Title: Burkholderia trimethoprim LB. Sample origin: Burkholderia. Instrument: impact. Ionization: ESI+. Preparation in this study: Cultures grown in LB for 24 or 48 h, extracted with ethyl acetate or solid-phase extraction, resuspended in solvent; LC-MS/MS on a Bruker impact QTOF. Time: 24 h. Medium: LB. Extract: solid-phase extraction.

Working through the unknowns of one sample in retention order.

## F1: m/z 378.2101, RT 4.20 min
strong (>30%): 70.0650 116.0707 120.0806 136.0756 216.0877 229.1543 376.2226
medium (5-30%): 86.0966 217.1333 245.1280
Fragments with one fitting formula: 136.0756 C8H10NO+, 120.0806 C8H10N+, 116.0707 C5H10NO2+, 86.0966 C5H12N+, 70.0650 C4H8N+. Formula: undetermined. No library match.

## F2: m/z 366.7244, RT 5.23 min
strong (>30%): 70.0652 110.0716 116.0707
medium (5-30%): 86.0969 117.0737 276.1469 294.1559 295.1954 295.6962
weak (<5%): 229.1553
Fragments with one fitting formula: 116.0707 C5H10NO2+, 86.0969 C5H12N+, 70.0652 C4H8N+. Formula: undetermined. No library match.

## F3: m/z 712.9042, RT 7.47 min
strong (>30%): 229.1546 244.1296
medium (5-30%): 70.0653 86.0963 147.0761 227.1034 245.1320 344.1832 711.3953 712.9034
Fragments with one fitting formula: 147.0761 C5H11N2O3+, 86.0963 C5H12N+, 70.0653 C4H8N+. Formula: undetermined. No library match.

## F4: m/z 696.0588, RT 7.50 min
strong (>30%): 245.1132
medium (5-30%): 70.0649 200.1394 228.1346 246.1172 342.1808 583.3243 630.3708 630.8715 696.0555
Fragments with one fitting formula: 70.0649 C4H8N+. Formula: undetermined. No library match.

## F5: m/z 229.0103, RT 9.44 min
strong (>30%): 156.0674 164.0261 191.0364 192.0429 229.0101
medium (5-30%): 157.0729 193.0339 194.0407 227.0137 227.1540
Best ion formula, uncertain: C10H9Cl2N2+. The selected precursor is its M+2 isotope peak.
